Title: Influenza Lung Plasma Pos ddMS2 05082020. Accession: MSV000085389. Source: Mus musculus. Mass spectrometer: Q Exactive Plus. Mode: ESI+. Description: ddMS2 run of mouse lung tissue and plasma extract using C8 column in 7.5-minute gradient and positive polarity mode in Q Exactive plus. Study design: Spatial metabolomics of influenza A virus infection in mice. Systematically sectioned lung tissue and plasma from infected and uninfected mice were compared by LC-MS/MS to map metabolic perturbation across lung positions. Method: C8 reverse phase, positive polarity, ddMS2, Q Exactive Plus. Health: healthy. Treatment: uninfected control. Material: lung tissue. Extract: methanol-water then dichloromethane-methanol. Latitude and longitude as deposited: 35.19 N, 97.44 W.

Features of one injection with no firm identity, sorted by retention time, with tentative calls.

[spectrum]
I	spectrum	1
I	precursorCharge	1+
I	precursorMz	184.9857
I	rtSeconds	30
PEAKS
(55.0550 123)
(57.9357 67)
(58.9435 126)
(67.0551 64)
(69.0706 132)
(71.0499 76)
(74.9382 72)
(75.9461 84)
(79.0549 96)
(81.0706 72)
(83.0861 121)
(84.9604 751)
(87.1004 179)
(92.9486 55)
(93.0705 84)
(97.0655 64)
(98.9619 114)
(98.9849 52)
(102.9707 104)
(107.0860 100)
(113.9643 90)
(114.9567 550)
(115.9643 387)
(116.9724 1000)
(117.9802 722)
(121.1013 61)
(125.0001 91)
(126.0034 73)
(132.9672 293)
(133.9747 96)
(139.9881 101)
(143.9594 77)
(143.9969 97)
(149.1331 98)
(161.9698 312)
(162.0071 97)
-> Reads as inorganic or metal-containing ion.

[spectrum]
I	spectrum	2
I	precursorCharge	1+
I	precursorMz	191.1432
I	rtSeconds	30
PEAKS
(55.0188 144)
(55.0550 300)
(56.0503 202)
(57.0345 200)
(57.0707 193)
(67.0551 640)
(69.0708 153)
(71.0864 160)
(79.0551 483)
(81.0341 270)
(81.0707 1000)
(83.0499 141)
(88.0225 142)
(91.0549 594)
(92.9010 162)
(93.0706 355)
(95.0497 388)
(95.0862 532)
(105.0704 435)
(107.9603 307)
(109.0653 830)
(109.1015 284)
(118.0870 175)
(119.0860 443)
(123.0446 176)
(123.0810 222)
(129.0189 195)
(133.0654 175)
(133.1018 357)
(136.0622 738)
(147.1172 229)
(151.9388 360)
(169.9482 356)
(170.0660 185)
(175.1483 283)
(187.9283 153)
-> Precursor loses C5H8 to 123.0810. Tentative composition C13H19O+. The call may need more than this one scan.

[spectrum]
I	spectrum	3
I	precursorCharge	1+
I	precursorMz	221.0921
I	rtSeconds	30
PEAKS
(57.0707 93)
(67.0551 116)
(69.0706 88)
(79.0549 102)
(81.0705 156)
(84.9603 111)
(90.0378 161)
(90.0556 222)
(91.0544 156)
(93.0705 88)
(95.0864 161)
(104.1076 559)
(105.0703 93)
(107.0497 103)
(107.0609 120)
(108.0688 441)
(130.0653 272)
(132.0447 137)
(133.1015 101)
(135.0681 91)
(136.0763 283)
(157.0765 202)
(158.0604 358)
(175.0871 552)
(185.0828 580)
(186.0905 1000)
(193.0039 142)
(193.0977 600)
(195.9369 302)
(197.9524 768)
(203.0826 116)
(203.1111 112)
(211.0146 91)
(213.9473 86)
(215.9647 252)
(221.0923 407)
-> Precursor loses H2O to 203.0826, CO to 193.0977, CH2O2 to 175.0871, CH2O2 + H2O to 157.0765. The ion is C11H13N2O3+. This scan alone may not settle the call.

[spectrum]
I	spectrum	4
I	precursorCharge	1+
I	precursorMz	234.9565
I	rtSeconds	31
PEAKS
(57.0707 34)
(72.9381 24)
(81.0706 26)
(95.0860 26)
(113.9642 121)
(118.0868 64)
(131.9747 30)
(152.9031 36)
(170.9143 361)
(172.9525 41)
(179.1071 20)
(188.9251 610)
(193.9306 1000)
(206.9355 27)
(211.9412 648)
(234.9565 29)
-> Reads as inorganic or metal-containing ion.

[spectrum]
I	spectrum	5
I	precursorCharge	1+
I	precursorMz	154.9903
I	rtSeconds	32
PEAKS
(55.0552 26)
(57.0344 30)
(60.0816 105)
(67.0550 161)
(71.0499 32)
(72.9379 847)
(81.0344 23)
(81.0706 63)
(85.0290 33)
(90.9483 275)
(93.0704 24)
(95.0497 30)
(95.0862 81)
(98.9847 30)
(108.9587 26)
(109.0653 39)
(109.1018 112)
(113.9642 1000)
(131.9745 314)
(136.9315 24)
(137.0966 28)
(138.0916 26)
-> Reads as inorganic or metal-containing ion.

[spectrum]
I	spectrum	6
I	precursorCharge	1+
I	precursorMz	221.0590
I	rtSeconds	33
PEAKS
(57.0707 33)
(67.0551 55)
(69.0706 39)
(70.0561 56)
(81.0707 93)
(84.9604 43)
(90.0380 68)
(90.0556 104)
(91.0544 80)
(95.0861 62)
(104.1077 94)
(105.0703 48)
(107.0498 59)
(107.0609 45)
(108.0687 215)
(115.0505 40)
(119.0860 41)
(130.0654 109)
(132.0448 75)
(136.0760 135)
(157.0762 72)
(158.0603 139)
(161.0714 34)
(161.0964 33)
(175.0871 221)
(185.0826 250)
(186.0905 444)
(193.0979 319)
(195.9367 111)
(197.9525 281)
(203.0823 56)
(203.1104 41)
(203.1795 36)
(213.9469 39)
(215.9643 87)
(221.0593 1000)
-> Precursor loses HCl to 185.0826. Likely formula C10H9ClN4 ([M+H]+, ion C10H10ClN4+). This scan alone may not settle the call.

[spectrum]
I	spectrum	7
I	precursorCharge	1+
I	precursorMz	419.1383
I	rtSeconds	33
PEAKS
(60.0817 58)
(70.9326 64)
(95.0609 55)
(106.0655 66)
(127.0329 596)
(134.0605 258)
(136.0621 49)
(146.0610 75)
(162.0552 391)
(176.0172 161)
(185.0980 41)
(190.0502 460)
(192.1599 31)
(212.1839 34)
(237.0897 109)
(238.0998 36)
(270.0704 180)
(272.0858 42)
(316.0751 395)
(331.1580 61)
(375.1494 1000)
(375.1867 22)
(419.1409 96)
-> Small ions: 106.0655 C7H8N+, 95.0609 C5H7N2+, 60.0817 C3H10N+. No confident formula. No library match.

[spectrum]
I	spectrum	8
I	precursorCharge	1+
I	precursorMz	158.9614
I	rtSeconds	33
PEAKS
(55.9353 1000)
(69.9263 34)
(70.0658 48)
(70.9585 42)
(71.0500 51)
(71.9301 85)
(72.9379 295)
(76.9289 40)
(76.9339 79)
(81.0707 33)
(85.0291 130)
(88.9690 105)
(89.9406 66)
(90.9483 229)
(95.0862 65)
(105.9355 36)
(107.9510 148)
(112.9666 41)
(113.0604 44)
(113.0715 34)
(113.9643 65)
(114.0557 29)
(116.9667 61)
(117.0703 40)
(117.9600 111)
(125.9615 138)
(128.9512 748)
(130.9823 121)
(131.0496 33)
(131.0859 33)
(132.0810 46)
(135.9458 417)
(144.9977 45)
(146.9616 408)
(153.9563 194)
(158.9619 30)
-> Reads as inorganic or metal-containing ion.
